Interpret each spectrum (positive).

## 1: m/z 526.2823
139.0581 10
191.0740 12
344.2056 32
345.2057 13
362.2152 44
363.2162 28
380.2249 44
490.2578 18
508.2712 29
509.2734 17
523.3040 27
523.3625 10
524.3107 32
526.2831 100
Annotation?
Best ion formula, uncertain: C27H44NO7S+. (p = 0.51). Observed at 2.8 min.
Peaks:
  m/z 139.0581 C8H11S+
  m/z 191.0740 C8H15O3S+
  m/z 345.2057 C21H29O4+ (C6H15NO3S lost)
  m/z 380.2249 C21H34NO3S+ (C6H10O4 lost)
  m/z 508.2712 C27H42NO6S+ (H2O lost)
  m/z 526.2831 precursor

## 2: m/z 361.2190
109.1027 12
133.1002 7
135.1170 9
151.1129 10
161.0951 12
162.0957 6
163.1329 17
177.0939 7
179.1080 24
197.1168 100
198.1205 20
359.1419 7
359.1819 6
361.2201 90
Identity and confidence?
By mass alone: 163.1329 C8H19O3+, 135.1170 C10H15+. Observed at 2.8 min.

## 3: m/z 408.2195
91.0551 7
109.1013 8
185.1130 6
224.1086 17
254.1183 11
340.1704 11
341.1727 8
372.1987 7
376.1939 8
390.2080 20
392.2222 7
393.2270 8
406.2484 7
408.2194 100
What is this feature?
Best ion formula, uncertain: C22H34NO4S+. Another ion of the same compound would help confirm this. (p = 0.62). Observed at 2.8 min.
Peaks:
  m/z 91.0551 C7H7+
  m/z 109.1013 C8H13+
  m/z 372.1987 C22H30NO2S+ (2 H2O lost)
  m/z 376.1939 C21H30NO3S+ (CH4O lost)
  m/z 390.2080 C22H32NO3S+ (H2O lost)
  m/z 408.2194 precursor

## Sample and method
Source: Cyanobacteria
Acquired on: maXis
Title: Cyanobacteria Plate 32 33 34
